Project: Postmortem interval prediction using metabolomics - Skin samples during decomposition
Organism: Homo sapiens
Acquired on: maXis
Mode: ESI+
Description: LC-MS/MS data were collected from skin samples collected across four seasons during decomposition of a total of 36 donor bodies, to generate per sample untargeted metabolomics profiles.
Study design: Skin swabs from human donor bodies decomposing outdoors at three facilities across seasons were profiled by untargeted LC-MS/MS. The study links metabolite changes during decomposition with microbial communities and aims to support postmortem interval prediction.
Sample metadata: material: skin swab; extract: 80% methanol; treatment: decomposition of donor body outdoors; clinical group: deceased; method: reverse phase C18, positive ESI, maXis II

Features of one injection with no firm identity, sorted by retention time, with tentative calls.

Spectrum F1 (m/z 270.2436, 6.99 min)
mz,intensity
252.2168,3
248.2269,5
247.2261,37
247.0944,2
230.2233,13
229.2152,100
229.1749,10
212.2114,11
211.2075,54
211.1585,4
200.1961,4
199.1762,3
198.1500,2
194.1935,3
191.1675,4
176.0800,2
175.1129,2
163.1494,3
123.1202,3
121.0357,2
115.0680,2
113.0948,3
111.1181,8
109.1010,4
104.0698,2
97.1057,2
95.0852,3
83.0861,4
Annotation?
Tentative composition C16H32NO2+.

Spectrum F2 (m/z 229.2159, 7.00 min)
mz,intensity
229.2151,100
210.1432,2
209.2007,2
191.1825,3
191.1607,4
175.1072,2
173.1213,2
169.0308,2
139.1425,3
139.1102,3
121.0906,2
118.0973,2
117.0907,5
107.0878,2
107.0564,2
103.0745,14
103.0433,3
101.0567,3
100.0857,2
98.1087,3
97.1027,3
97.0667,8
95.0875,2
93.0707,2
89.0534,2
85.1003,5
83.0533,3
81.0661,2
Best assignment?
Assigned ions: 117.0907 C6H13O2+, 103.0745 C5H11O2+, 97.1027 C7H13+, 93.0707 C7H9+, 85.1003 C6H13+. Composition C14H29O2+; not identified further.

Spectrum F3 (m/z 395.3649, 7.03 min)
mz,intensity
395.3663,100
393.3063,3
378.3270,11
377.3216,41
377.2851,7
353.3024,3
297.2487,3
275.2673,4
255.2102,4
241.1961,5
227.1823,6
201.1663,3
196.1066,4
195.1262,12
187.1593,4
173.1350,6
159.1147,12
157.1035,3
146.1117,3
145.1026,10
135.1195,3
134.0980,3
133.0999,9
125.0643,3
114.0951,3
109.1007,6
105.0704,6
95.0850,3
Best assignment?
Tentative composition C29H47+. This scan alone may not settle the call.

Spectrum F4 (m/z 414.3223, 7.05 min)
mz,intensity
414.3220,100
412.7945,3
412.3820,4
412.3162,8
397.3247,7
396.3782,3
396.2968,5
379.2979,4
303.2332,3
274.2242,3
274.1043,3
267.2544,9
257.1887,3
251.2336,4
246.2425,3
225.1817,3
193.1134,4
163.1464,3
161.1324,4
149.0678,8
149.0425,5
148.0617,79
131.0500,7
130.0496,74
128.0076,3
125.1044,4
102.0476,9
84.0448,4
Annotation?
Likely Glu-C18:0, CCCCCCCCCCCCCCCCCC(=O)NC(CCC(=O)O)C(=O)O or a close isomer (C23H43NO5, [M+H]+). Likely class: Carboxylic acids and derivatives.
Possible structures for C23H43NO5 [M+H]+ (probability): Glu-C18:0, CCCCCCCCCCCCCCCCCC(=O)NC(CCC(=O)O)C(=O)O, p=0.43; CCCCCCCCCCCCCC(=O)NC(CCC(=O)O)C(=O)OC(C)(C)C, p=0.06; not listed, p=0.51

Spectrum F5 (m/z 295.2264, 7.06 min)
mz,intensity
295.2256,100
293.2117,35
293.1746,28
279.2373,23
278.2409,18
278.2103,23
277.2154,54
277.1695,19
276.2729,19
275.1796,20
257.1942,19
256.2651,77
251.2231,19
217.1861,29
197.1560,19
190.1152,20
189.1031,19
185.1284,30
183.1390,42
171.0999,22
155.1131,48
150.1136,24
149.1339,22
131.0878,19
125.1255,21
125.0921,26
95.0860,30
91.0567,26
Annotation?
Mass differences fit H2O to 277.2154. Tentative composition C18H31O3+. Some main peaks are unassigned, so the spectrum may be mixed.

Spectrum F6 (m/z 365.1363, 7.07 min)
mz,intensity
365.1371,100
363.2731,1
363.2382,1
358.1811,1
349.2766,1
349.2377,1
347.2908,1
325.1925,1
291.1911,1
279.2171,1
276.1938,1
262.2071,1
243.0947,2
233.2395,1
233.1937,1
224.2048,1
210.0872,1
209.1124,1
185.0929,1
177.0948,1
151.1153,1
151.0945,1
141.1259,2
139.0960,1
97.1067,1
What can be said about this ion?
Composition C20H22NaO5+; not identified further. This ion alone may not settle the call.

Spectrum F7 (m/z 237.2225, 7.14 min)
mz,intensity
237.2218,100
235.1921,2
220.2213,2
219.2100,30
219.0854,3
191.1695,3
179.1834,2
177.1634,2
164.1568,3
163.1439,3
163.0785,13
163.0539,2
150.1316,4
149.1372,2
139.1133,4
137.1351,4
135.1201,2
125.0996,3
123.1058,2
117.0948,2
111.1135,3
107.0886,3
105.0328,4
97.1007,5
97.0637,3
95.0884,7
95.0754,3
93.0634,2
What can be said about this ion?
Tentative composition C16H29O+.

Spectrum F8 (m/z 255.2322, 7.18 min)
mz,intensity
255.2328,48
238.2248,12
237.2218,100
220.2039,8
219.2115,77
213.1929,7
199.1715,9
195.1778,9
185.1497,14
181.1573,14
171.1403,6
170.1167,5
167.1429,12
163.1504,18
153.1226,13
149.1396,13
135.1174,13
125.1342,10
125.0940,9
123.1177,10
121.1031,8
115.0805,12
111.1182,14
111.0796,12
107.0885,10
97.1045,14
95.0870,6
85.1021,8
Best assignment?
Mass differences fit H2O to 237.2218, 2 H2O to 219.2115. Fragments: 237.2218 C16H29O+, 219.2115 C16H27+, 181.1573 C12H21O+, 111.1182 C8H15+. Ion C16H31O2+, likely [M+H]+ of C16H30O2; structure open. Likely class: Lactones.
